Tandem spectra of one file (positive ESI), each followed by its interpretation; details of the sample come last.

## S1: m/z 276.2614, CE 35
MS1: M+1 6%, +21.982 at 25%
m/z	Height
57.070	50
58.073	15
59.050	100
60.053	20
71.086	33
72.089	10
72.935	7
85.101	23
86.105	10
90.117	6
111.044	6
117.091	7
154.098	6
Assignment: Likely formula C16H34O3 ([M+H]+, ion C16H35O3+). What was isolated is the M+1 isotope of that ion. Elutes at 0.3 min.

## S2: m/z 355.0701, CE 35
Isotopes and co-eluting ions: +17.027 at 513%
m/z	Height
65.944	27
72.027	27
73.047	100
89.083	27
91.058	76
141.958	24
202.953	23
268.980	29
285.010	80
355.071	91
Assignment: Reads as siloxane background ion. Elutes at 0.4 min.

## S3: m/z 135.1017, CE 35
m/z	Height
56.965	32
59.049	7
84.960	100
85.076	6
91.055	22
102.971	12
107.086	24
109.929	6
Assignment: Ion formula probably C6H15O3+. Much of the strong signal is not assigned to this ion. The spectrum may be mixed. Elutes at 0.4 min.

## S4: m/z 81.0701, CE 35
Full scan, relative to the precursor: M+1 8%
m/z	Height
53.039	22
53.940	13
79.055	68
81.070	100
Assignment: Ion formula probably C6H9+. Elutes at 0.4 min.

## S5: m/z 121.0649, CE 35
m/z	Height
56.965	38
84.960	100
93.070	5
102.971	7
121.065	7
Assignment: Ion formula probably C8H9O+. This spectrum alone may not be enough to confirm it. Much of the strong signal is not assigned to this ion. The spectrum may be mixed. Elutes at 0.4 min.

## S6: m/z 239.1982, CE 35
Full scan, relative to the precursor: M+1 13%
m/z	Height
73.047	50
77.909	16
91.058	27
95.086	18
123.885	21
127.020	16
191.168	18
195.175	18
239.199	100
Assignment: Reads as siloxane background ion. This scan alone may not settle the call. Elutes at 0.4 min.

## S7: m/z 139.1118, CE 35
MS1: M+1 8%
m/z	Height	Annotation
55.055	13	C4H7+ (loss of C5H8O)
56.965	10
69.034	100	C4H5O+ (loss of C5H10)
69.070	9	C5H9+ (loss of C4H6O)
78.997	9
79.055	7	C6H7+ (loss of C3H8O)
81.070	8	C6H9+ (loss of C3H6O)
82.074	7
83.050	17	C5H7O+ (loss of C4H8)
84.960	58
93.070	10	C7H9+ (loss of C2H6O)
95.086	6	C7H11+ (loss of C2H4O)
97.008	16
97.065	10	C6H9O+ (loss of C3H6)
102.971	7
111.024	14
121.102	11	C9H13+ (loss of H2O)
139.112	82	C9H15O+ precursor
Assignment: Likely formula C9H14O ([M+H]+, ion C9H15O+). Class: Organooxygen compounds. Elutes at 0.3 min.
Ranked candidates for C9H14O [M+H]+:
- Isophorone, CC1=CC(=O)CC(C)(C)C1, p=49%
- 3,4,5-trimethylcyclohex-2-en-1-one, CC1=CC(=O)CC(C)C1C, p=9%
- 3,5-dimethylcyclohept-2-en-1-one, CC1=CC(=O)CCC(C)C1, p=5%
- 5-ethyl-3-methylcyclohex-2-en-1-one, CCC1CC(=O)C=C(C)C1, p=5%
- something else, p=32%

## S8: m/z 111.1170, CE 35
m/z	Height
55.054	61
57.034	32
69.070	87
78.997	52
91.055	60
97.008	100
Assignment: The ion is C8H15+. The spectrum may be mixed. Elutes at 0.4 min.

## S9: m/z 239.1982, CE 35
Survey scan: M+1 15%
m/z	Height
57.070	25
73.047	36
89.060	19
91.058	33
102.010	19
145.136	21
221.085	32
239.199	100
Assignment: Reads as siloxane background ion. Elutes at 0.3 min.

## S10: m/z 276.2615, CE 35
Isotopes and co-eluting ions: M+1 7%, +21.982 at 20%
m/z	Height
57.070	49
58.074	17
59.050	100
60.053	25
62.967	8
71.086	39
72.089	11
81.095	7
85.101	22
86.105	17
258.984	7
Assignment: Likely formula C16H34O3 ([M+H]+, ion C16H35O3+). What was isolated is the M+1 isotope of that ion. Elutes at 0.4 min.

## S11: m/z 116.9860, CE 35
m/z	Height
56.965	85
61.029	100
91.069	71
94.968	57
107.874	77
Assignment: Reads as inorganic or metal-containing ion. This scan alone may not settle the call. The spectrum may be mixed. Elutes at 0.3 min.

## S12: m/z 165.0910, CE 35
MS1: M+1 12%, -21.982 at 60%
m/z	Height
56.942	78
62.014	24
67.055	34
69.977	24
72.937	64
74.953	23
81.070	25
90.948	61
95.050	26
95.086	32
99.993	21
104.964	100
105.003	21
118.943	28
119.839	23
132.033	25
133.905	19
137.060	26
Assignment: Ion formula probably C10H13O2+. Much of the strong signal is not assigned to this ion. Elutes at 0.3 min.

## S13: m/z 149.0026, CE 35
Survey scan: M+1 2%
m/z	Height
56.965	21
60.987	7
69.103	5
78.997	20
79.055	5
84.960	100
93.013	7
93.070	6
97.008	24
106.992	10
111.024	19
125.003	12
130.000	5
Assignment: Reads as calcium adduct ion (CaC5H5N2O+). Elutes at 0.4 min.

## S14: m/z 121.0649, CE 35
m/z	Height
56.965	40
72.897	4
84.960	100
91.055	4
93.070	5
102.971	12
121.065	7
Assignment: The ion is C8H9O+. Possibly formed in the source. Much of the strong signal is not assigned to this ion. The spectrum may be mixed. Elutes at 0.3 min.

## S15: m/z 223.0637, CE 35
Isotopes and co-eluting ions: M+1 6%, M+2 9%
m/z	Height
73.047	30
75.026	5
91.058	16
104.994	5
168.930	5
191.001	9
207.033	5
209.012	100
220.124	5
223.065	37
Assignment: Reads as metal adduct ion. Elutes at 0.4 min.

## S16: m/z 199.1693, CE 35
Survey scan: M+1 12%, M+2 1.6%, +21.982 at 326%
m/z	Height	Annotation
51.061	2
55.055	21	C4H7+
57.070	6	C4H9+
69.070	100	C5H9+
71.049	3
74.097	8
81.070	3
83.086	7	C6H11+
111.117	26	C8H15+ (loss of C4H8O2)
156.974	3
168.975	4
174.985	7
184.970	7
Assignment: Likely formula C12H22O2 ([M+H]+, ion C12H23O2+). Elutes at 0.4 min.

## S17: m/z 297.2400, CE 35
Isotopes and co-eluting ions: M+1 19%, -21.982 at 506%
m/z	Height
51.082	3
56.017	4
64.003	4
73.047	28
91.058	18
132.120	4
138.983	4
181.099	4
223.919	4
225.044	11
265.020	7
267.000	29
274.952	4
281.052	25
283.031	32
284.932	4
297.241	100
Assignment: The ion is C16H34NaO3+. This ion alone may not settle the call. Much of the strong signal is not assigned to this ion. Elutes at 0.4 min.

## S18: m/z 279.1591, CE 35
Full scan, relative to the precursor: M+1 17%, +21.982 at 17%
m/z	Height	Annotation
57.070	13	C4H9+
59.049	3
67.879	2
121.029	2
149.024	100	C8H5O3+
201.047	4
219.057	5
Assignment: Likely Dibutyl phthalate, CCCCOC(=O)c1ccccc1C(=O)OCCCC or a close isomer (C16H22O4, [M+H]+). Elutes at 0.3 min.
Ranked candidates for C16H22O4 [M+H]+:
- Dibutyl phthalate, CCCCOC(=O)c1ccccc1C(=O)OCCCC, p=82%
- Diisobutyl phthalate, CC(C)COC(=O)c1ccccc1C(=O)OCC(C)C, p=6%
- something else, p=12%

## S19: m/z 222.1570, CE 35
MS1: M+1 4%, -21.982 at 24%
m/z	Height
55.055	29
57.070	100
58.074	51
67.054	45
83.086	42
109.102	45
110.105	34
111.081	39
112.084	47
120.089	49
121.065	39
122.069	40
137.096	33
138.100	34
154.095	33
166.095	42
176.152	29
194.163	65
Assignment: The ion is C14H21O2+. What was isolated is the M+1 isotope of that ion. Elutes at 0.3 min.

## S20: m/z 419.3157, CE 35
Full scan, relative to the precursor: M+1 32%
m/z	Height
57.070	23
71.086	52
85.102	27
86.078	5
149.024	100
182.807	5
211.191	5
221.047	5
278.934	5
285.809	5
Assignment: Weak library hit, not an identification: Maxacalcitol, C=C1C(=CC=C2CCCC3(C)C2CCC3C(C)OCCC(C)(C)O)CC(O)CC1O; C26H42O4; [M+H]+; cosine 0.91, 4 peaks. Tentative formulas, best first: C26H43O4+ (score 0.85, explains 67%). The first would be C26H42O4 as [M+H]+. Under C26H43O4+: assigned ions: 149.024 C8H5O3+, 85.102 C6H13+, 71.086 C5H11+, 57.070 C4H9+. Elutes at 0.4 min.

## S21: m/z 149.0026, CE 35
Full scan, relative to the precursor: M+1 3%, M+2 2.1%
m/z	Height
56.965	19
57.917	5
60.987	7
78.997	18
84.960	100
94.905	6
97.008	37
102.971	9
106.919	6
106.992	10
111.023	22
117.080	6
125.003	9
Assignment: Reads as calcium adduct ion (CaC5H5N2O+). Elutes at 0.3 min.

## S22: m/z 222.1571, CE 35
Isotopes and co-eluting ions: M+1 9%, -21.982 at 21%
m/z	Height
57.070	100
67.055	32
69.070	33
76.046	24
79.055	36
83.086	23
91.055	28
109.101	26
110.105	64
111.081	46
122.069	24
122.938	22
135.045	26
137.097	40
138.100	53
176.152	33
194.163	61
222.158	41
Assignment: Tentatively 2,6-Di-tert-butyl-1,4-benzoquinone, CC(C)(C)C1=CC(=O)C=C(C(C)(C)C)C1=O (C14H20O2, [M+H]+). What was isolated is the M+1 isotope of that ion. Elutes at 0.4 min.

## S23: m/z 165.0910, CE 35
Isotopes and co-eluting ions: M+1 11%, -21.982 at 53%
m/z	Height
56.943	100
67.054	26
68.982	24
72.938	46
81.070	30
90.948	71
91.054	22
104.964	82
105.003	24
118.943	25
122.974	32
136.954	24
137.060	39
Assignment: Ion formula probably C10H13O2+. Much of the strong signal is not assigned to this ion. Elutes at 0.4 min.

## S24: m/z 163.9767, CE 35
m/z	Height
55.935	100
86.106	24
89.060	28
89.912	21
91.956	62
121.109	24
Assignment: Reads as inorganic or metal-containing ion. Elutes at 0.4 min.

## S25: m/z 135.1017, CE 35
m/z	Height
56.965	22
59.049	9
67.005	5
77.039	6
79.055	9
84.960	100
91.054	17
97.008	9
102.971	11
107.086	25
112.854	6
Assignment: Ion formula probably C6H15O3+. Much of the strong signal is not assigned to this ion. The spectrum may be mixed. Elutes at 0.4 min.

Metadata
Source: Vibrio cholerae
Mass spectrometer: Thermo Fusion Orbitrap
Run details: material: bacterial cells; method: rp pos; strain: N16961 background; factor: mutanat; sample source: Bacterial origin
Study: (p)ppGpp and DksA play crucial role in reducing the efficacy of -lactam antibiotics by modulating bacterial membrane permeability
